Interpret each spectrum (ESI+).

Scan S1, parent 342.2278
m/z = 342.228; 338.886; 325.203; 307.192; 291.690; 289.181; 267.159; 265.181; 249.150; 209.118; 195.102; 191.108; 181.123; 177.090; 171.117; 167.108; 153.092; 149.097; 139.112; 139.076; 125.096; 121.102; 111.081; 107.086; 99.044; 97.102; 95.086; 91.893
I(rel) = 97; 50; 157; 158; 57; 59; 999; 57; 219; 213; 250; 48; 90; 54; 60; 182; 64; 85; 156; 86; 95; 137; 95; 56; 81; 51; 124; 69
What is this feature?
Ion C18H32NO5+, likely [M+NH4]+ of C18H28O5; structure open. tR 4.1 min.
Peak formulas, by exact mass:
- 95.086 = C7H11+
- 97.102 = C7H13+
- 99.044 = C5H7O2+
- 107.086 = C8H11+
- 111.081 = C7H11O+
- 121.102 = C9H13+
- 125.096 = C8H13O+
- 139.076 = C8H11O2+
- 139.112 = C9H15O+
- 149.097 = C10H13O+
- 153.092 = C9H13O2+
- 171.117 = C13H15+
- 177.090 = C11H13O2+
- 181.123 = C11H17O2+
- 195.102 = C11H15O3+
- 209.118 = C12H17O3+
- 265.181 = C16H25O3+ loss of C2H7NO2
- 267.159 = C15H23O4+ loss of C3H9NO
- 342.228 = C18H32NO5+ precursor

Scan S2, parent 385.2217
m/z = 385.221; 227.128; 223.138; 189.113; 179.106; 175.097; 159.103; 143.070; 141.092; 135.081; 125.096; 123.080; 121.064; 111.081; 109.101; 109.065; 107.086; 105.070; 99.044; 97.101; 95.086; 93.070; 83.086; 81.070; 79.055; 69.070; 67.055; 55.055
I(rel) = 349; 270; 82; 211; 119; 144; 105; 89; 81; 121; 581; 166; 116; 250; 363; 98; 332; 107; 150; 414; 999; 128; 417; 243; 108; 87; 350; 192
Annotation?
Best ion formula, uncertain: C20H33O7+. This scan alone may not settle the call. tR 4.1 min.
Peak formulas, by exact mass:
- 55.055 = C4H7+
- 67.055 = C5H7+
- 69.070 = C5H9+
- 79.055 = C6H7+
- 81.070 = C6H9+
- 83.086 = C6H11+
- 93.070 = C7H9+
- 95.086 = C7H11+
- 97.101 = C7H13+
- 99.044 = C5H7O2+
- 105.070 = C8H9+
- 107.086 = C8H11+
- 109.065 = C7H9O+
- 109.101 = C8H13+
- 111.081 = C7H11O+
- 121.064 = C8H9O+
- 125.096 = C8H13O+
- 135.081 = C9H11O+
- 141.092 = C8H13O2+
- 143.070 = C7H11O3+
- 159.103 = C8H15O3+
- 175.097 = C8H15O4+
- 179.106 = C11H15O2+
- 189.113 = C9H17O4+
- 227.128 = C12H19O4+
- 385.221 = C20H33O7+ precursor

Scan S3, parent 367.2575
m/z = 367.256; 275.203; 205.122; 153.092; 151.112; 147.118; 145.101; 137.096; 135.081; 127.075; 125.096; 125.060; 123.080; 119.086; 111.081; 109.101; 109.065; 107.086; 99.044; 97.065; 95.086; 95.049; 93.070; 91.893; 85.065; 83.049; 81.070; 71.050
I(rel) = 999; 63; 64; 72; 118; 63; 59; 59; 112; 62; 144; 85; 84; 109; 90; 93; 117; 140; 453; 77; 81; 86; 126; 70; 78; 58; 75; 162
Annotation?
Small ions: 151.112 C10H15O+, 145.101 C11H13+, 137.096 C9H13O+, 135.081 C9H11O+, 127.075 C7H11O2+, 125.096 C8H13O+, 125.060 C7H9O2+, 119.086 C9H11+, 111.081 C7H11O+, 109.101 C8H13+, 109.065 C7H9O+, 107.086 C8H11+, 99.044 C5H7O2+, 97.065 C6H9O+, 95.086 C7H11+, 95.049 C6H7O+, 93.070 C7H9+, 85.065 C5H9O+, 83.049 C5H7O+, 81.070 C6H9+, 71.050 C4H7O+. tR 4.1 min.

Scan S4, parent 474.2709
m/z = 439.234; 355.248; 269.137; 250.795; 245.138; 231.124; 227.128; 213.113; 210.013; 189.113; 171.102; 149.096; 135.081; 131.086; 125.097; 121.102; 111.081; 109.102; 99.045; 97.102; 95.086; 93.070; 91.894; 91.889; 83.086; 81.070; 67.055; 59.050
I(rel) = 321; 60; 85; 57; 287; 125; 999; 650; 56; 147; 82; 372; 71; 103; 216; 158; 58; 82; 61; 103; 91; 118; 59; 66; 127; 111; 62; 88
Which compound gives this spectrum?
Best ion formula, uncertain: C23H40NO9+. tR 4.2 min.
Peak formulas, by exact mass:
- 59.050 = C3H7O+
- 67.055 = C5H7+
- 81.070 = C6H9+
- 83.086 = C6H11+
- 93.070 = C7H9+
- 95.086 = C7H11+
- 97.102 = C7H13+
- 99.045 = C5H7O2+
- 109.102 = C8H13+
- 111.081 = C7H11O+
- 121.102 = C9H13+
- 125.097 = C8H13O+
- 131.086 = C10H11+
- 135.081 = C9H11O+
- 149.096 = C10H13O+
- 171.102 = C9H15O3+
- 189.113 = C9H17O4+
- 213.113 = C11H17O4+
- 227.128 = C12H19O4+
- 245.138 = C12H21O5+
- 355.248 = C20H35O5+
- 439.234 = C23H35O8+ loss of H2O + NH3

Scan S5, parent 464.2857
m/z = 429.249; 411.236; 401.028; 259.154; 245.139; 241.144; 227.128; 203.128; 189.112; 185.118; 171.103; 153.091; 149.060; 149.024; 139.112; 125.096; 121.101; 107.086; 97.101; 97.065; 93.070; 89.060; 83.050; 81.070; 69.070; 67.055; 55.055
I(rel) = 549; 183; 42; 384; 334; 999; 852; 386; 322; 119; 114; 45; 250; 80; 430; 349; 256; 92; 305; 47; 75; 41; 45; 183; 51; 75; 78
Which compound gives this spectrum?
Best ion formula, uncertain: C22H42NO9+. tR 4.2 min.
Peak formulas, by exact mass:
- 55.055 = C4H7+
- 67.055 = C5H7+
- 69.070 = C5H9+
- 81.070 = C6H9+
- 83.050 = C5H7O+
- 89.060 = C4H9O2+
- 93.070 = C7H9+
- 97.065 = C6H9O+
- 97.101 = C7H13+
- 107.086 = C8H11+
- 121.101 = C9H13+
- 125.096 = C8H13O+
- 139.112 = C9H15O+
- 149.024 = C8H5O3+
- 149.060 = C9H9O2+
- 153.091 = C9H13O2+
- 171.103 = C9H15O3+
- 185.118 = C10H17O3+
- 189.112 = C9H17O4+
- 203.128 = C10H19O4+
- 227.128 = C12H19O4+
- 241.144 = C13H21O4+
- 245.139 = C12H21O5+
- 259.154 = C13H23O5+
- 429.249 = C22H37O8+ loss of H2O + NH3

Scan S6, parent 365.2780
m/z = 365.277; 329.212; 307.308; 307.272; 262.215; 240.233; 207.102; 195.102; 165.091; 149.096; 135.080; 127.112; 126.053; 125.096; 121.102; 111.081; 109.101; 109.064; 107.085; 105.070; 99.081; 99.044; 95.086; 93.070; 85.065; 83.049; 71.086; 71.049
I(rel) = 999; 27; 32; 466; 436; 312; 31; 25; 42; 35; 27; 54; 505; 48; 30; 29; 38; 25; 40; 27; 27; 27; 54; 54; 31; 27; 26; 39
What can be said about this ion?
Likely Lauramidopropyl betaine, CCCCCCCCCCCC(=O)NCCC[N+](C)(C)CC(=O)[O-] or a close isomer (C19H38N2O3, [M+Na]+). tR 4.2 min.
Peak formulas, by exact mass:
- 71.049 = C4H7O+
- 71.086 = C5H11+
- 83.049 = C5H7O+
- 85.065 = C5H9O+
- 93.070 = C7H9+
- 95.086 = C7H11+
- 99.044 = C5H7O2+
- 99.081 = C6H11O+
- 105.070 = C8H9+
- 107.085 = C8H11+
- 109.064 = C7H9O+
- 109.101 = C8H13+
- 111.081 = C7H11O+
- 121.102 = C9H13+
- 125.096 = C8H13O+
- 126.053 = C4H9NNaO2+
- 127.112 = C8H15O+
- 135.080 = C9H11O+
- 149.096 = C10H13O+
- 165.091 = C10H13O2+
- 195.102 = C11H15O3+
- 240.233 = C15H30NO+
- 262.215 = C15H29NNaO+
- 307.272 = C17H36N2NaO+ loss of C2H2O2
- 365.277 = C19H38N2NaO3+ precursor
Chance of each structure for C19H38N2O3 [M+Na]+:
- Lauramidopropyl betaine, CCCCCCCCCCCC(=O)NCCC[N+](C)(C)CC(=O)[O-], p=0.82
- not listed, p=0.18

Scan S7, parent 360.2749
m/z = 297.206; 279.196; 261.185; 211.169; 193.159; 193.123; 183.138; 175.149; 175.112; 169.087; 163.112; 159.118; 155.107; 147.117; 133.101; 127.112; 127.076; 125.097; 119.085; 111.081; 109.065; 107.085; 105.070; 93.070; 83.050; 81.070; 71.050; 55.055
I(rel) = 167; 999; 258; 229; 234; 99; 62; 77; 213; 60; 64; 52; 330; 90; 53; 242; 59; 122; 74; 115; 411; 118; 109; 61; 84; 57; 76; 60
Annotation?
Composition C19H38NO5+; not identified further. This scan alone may not settle the call. tR 4.3 min.
Peak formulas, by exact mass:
- 55.055 = C4H7+
- 71.050 = C4H7O+
- 81.070 = C6H9+
- 83.050 = C5H7O+
- 93.070 = C7H9+
- 105.070 = C8H9+
- 107.085 = C8H11+
- 109.065 = C7H9O+
- 111.081 = C7H11O+
- 119.085 = C9H11+
- 125.097 = C8H13O+
- 127.076 = C7H11O2+
- 127.112 = C8H15O+
- 133.101 = C10H13+
- 147.117 = C11H15+
- 155.107 = C9H15O2+
- 159.118 = C12H15+
- 163.112 = C11H15O+
- 169.087 = C9H13O3+
- 175.112 = C12H15O+
- 175.149 = C13H19+
- 183.138 = C11H19O2+
- 193.123 = C12H17O2+
- 193.159 = C13H21O+
- 211.169 = C13H23O2+
- 261.185 = C17H25O2+ loss of C2H13NO3
- 279.196 = C17H27O3+ loss of C2H11NO2
- 297.206 = C17H29O4+ loss of C2H9NO

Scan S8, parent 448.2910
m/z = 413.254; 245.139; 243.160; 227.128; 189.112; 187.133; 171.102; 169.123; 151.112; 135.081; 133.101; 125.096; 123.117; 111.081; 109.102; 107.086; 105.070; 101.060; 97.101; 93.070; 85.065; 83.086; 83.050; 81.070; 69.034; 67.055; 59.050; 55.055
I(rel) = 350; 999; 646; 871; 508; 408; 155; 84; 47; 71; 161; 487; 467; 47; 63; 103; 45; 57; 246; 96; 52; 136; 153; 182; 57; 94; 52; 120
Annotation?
Best ion formula, uncertain: C22H42NO8+. tR 4.3 min.
Peak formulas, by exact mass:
- 55.055 = C4H7+
- 59.050 = C3H7O+
- 67.055 = C5H7+
- 69.034 = C4H5O+
- 81.070 = C6H9+
- 83.050 = C5H7O+
- 83.086 = C6H11+
- 85.065 = C5H9O+
- 93.070 = C7H9+
- 97.101 = C7H13+
- 101.060 = C5H9O2+
- 105.070 = C8H9+
- 107.086 = C8H11+
- 109.102 = C8H13+
- 111.081 = C7H11O+
- 123.117 = C9H15+
- 125.096 = C8H13O+
- 133.101 = C10H13+
- 135.081 = C9H11O+
- 151.112 = C10H15O+
- 169.123 = C10H17O2+
- 171.102 = C9H15O3+
- 187.133 = C10H19O3+
- 189.112 = C9H17O4+
- 227.128 = C12H19O4+
- 243.160 = C13H23O4+
- 245.139 = C12H21O5+
- 413.254 = C22H37O7+ loss of H2O + NH3

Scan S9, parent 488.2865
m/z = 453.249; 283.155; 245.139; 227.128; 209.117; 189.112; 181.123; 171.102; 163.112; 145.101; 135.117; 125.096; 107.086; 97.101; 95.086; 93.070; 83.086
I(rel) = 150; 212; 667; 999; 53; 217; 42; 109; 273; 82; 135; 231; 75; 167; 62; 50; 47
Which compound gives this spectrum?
Best ion formula, uncertain: C24H42NO9+. This ion alone may not settle the call. tR 4.3 min.
Peak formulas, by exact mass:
- 83.086 = C6H11+
- 93.070 = C7H9+
- 95.086 = C7H11+
- 97.101 = C7H13+
- 107.086 = C8H11+
- 125.096 = C8H13O+
- 135.117 = C10H15+
- 145.101 = C11H13+
- 163.112 = C11H15O+
- 171.102 = C9H15O3+
- 181.123 = C11H17O2+
- 189.112 = C9H17O4+
- 209.117 = C12H17O3+
- 227.128 = C12H19O4+
- 245.139 = C12H21O5+
- 283.155 = C15H23O5+
- 453.249 = C24H37O8+ loss of H2O + NH3

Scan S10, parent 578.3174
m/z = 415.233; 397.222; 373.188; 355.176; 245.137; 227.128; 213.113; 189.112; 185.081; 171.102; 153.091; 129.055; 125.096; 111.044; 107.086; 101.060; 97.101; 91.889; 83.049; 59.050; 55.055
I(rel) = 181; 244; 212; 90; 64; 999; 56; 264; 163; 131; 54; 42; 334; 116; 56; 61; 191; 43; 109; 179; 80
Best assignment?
Best ion formula, uncertain: C27H48NO12+. tR 4.3 min.
Peak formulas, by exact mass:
- 55.055 = C4H7+
- 59.050 = C3H7O+
- 83.049 = C5H7O+
- 97.101 = C7H13+
- 101.060 = C5H9O2+
- 107.086 = C8H11+
- 111.044 = C6H7O2+
- 125.096 = C8H13O+
- 129.055 = C6H9O3+
- 153.091 = C9H13O2+
- 171.102 = C9H15O3+
- 185.081 = C9H13O4+
- 189.112 = C9H17O4+
- 213.113 = C11H17O4+
- 227.128 = C12H19O4+
- 355.176 = C18H27O7+
- 397.222 = C21H33O7+
- 415.233 = C21H35O8+

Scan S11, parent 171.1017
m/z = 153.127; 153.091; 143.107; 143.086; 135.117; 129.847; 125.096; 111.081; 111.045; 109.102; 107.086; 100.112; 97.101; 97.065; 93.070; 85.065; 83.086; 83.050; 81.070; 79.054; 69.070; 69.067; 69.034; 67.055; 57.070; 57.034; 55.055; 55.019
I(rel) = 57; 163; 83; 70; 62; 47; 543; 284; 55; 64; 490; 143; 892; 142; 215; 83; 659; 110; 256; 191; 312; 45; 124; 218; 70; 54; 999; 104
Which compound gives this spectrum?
Ion C9H15O3+, likely [M+H]+ of C9H14O3; structure open. tR 4.3 min.
Peak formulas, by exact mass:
- 55.019 = C3H3O+
- 55.055 = C4H7+
- 57.034 = C3H5O+
- 57.070 = C4H9+
- 67.055 = C5H7+
- 69.034 = C4H5O+
- 69.070 = C5H9+
- 79.054 = C6H7+ loss of C3H8O3
- 81.070 = C6H9+ loss of C3H6O3
- 83.050 = C5H7O+ loss of C4H8O2
- 83.086 = C6H11+ loss of C3H4O3
- 85.065 = C5H9O+ loss of C4H6O2
- 93.070 = C7H9+ loss of C2H6O3
- 97.065 = C6H9O+ loss of C3H6O2
- 97.101 = C7H13+ loss of C2H2O3
- 107.086 = C8H11+ loss of CH2O2 + H2O
- 109.102 = C8H13+ loss of CH2O3
- 111.045 = C6H7O2+ loss of C3H8O
- 111.081 = C7H11O+ loss of C2H4O2
- 125.096 = C8H13O+ loss of CH2O2
- 143.107 = C8H15O2+ loss of CO
- 153.091 = C9H13O2+ loss of H2O

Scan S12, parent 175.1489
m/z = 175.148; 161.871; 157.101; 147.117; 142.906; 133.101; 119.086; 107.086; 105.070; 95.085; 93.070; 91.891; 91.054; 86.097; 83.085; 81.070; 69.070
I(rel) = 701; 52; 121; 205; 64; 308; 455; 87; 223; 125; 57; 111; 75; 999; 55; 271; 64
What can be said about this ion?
Losses from the precursor: C2H4 to 147.117, C3H6 to 133.101, C4H8 to 119.086. Small ions: 147.117 C11H15+, 133.101 C10H13+, 119.086 C9H11+, 107.086 C8H11+, 105.070 C8H9+, 95.085 C7H11+, 93.070 C7H9+, 91.054 C7H7+, 83.085 C6H11+, 81.070 C6H9+, 69.070 C5H9+. tR 4.3 min.

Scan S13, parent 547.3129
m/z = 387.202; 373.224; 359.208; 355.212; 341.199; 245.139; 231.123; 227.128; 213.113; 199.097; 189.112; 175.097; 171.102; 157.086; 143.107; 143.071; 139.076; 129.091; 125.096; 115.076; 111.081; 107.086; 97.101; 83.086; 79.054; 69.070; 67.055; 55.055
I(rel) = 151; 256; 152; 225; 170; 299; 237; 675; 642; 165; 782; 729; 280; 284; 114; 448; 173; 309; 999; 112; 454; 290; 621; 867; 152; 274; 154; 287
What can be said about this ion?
Best ion formula, uncertain: C27H47O11+. tR 4.4 min.
Peak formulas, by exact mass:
- 55.055 = C4H7+
- 67.055 = C5H7+
- 69.070 = C5H9+
- 79.054 = C6H7+
- 83.086 = C6H11+
- 97.101 = C7H13+
- 107.086 = C8H11+
- 111.081 = C7H11O+
- 115.076 = C6H11O2+
- 125.096 = C8H13O+
- 129.091 = C7H13O2+
- 139.076 = C8H11O2+
- 143.071 = C7H11O3+
- 143.107 = C8H15O2+
- 157.086 = C8H13O3+
- 171.102 = C9H15O3+
- 175.097 = C8H15O4+
- 189.112 = C9H17O4+
- 199.097 = C10H15O4+
- 213.113 = C11H17O4+
- 227.128 = C12H19O4+
- 231.123 = C11H19O5+
- 245.139 = C12H21O5+
- 355.212 = C19H31O6+
- 387.202 = C19H31O8+

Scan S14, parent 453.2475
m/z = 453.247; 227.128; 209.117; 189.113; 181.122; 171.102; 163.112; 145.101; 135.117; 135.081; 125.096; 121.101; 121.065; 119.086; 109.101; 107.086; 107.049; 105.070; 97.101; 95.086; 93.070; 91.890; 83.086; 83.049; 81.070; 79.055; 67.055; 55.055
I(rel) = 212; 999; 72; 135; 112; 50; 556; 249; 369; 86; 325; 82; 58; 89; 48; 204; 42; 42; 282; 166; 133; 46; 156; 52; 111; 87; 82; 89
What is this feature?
Best ion formula, uncertain: C24H37O8+. This ion alone may not settle the call. tR 4.4 min.
Peak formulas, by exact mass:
- 55.055 = C4H7+
- 67.055 = C5H7+
- 79.055 = C6H7+
- 81.070 = C6H9+
- 83.049 = C5H7O+
- 83.086 = C6H11+
- 93.070 = C7H9+
- 95.086 = C7H11+
- 97.101 = C7H13+
- 105.070 = C8H9+
- 107.049 = C7H7O+
- 107.086 = C8H11+
- 109.101 = C8H13+
- 119.086 = C9H11+
- 121.065 = C8H9O+
- 121.101 = C9H13+
- 125.096 = C8H13O+
- 135.081 = C9H11O+
- 135.117 = C10H15+
- 145.101 = C11H13+
- 163.112 = C11H15O+
- 171.102 = C9H15O3+
- 181.122 = C11H17O2+
- 189.113 = C9H17O4+
- 209.117 = C12H17O3+
- 227.128 = C12H19O4+
- 453.247 = C24H37O8+ precursor

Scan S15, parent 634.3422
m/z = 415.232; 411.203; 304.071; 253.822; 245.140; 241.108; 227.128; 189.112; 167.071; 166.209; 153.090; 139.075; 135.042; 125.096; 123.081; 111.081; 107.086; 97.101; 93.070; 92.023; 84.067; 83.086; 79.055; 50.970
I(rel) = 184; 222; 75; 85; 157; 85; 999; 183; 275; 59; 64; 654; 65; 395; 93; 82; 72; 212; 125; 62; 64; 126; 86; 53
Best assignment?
Best ion formula, uncertain: C30H52NO13+. tR 4.4 min.
Peak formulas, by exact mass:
- 79.055 = C6H7+
- 83.086 = C6H11+
- 93.070 = C7H9+
- 97.101 = C7H13+
- 107.086 = C8H11+
- 111.081 = C7H11O+
- 125.096 = C8H13O+
- 139.075 = C8H11O2+
- 153.090 = C9H13O2+
- 167.071 = C9H11O3+
- 189.112 = C9H17O4+
- 227.128 = C12H19O4+
- 241.108 = C12H17O5+
- 245.140 = C15H19NO2+•
- 415.232 = C21H35O8+

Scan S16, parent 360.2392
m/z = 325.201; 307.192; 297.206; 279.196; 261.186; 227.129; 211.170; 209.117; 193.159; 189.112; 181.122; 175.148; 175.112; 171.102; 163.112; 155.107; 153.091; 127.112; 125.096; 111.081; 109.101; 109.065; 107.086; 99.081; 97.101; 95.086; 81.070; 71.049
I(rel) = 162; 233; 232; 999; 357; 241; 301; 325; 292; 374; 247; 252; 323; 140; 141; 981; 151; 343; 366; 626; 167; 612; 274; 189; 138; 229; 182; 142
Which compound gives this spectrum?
Small ions: 171.102 C9H15O3+, 155.107 C9H15O2+, 153.091 C9H13O2+, 127.112 C8H15O+, 125.096 C8H13O+, 111.081 C7H11O+, 109.101 C8H13+, 109.065 C7H9O+, 107.086 C8H11+, 99.081 C6H11O+, 97.101 C7H13+, 95.086 C7H11+, 81.070 C6H9+, 71.049 C4H7O+. Formula candidates: C18H34NO6+ (86% of fragment height). tR 4.4 min.

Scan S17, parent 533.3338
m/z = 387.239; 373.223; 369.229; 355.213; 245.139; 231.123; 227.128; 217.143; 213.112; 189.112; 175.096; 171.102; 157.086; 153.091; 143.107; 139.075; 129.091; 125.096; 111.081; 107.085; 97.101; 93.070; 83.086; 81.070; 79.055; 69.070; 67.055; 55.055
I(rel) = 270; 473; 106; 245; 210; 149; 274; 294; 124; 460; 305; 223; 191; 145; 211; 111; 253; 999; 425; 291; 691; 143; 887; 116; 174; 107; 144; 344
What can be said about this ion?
Best ion formula, uncertain: C27H49O10+. tR 4.4 min.
Peak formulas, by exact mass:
- 55.055 = C4H7+
- 67.055 = C5H7+
- 69.070 = C5H9+
- 79.055 = C6H7+
- 81.070 = C6H9+
- 83.086 = C6H11+
- 93.070 = C7H9+
- 97.101 = C7H13+
- 107.085 = C8H11+
- 111.081 = C7H11O+
- 125.096 = C8H13O+
- 129.091 = C7H13O2+
- 139.075 = C8H11O2+
- 143.107 = C8H15O2+
- 153.091 = C9H13O2+
- 157.086 = C8H13O3+
- 171.102 = C9H15O3+
- 175.096 = C8H15O4+
- 189.112 = C9H17O4+
- 213.112 = C11H17O4+
- 217.143 = C11H21O4+
- 227.128 = C12H19O4+
- 231.123 = C11H19O5+
- 245.139 = C12H21O5+
- 355.213 = C19H31O6+
- 369.229 = C20H33O6+
- 373.223 = C19H33O7+
- 387.239 = C20H35O7+

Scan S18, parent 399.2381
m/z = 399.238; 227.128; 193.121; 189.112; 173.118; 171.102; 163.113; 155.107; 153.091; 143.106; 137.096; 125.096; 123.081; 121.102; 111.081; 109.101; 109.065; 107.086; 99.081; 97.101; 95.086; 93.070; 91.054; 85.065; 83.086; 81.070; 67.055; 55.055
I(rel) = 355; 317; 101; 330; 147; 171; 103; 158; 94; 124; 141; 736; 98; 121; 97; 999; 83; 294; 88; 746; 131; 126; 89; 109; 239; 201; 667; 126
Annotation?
Ion C21H35O7+, likely [M+H]+ of C21H34O7; structure open. tR 4.4 min.
Peak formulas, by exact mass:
- 55.055 = C4H7+
- 67.055 = C5H7+
- 81.070 = C6H9+
- 83.086 = C6H11+
- 85.065 = C5H9O+
- 91.054 = C7H7+
- 93.070 = C7H9+
- 95.086 = C7H11+
- 97.101 = C7H13+
- 99.081 = C6H11O+
- 107.086 = C8H11+
- 109.065 = C7H9O+
- 109.101 = C8H13+
- 111.081 = C7H11O+
- 121.102 = C9H13+
- 125.096 = C8H13O+
- 137.096 = C9H13O+
- 143.106 = C8H15O2+
- 153.091 = C9H13O2+
- 155.107 = C9H15O2+
- 163.113 = C11H15O+
- 171.102 = C9H15O3+
- 173.118 = C9H17O3+
- 189.112 = C9H17O4+
- 227.128 = C12H19O4+
- 399.238 = C21H35O7+ precursor

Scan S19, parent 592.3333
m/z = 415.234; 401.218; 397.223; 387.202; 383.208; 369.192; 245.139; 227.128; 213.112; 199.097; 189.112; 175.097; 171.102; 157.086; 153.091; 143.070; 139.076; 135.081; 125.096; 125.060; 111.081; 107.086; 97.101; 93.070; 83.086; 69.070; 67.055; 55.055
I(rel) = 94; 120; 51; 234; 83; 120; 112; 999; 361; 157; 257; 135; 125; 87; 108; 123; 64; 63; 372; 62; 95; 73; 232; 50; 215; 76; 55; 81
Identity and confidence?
Best ion formula, uncertain: C28H50NO12+. tR 4.4 min.
Peak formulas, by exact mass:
- 55.055 = C4H7+
- 67.055 = C5H7+
- 69.070 = C5H9+
- 83.086 = C6H11+
- 93.070 = C7H9+
- 97.101 = C7H13+
- 107.086 = C8H11+
- 111.081 = C7H11O+
- 125.060 = C7H9O2+
- 125.096 = C8H13O+
- 135.081 = C9H11O+
- 139.076 = C8H11O2+
- 143.070 = C7H11O3+
- 153.091 = C9H13O2+
- 157.086 = C8H13O3+
- 171.102 = C9H15O3+
- 175.097 = C8H15O4+
- 189.112 = C9H17O4+
- 199.097 = C10H15O4+
- 213.112 = C11H17O4+
- 227.128 = C12H19O4+
- 245.139 = C12H21O5+
- 369.192 = C19H29O7+
- 387.202 = C19H31O8+
- 397.223 = C21H33O7+
- 401.218 = C20H33O8+
- 415.234 = C21H35O8+

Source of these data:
Organism: Homo sapiens
Acquired on: Q Exactive
Material: skin swab
Title: Pharm vs Control Skin study
Repository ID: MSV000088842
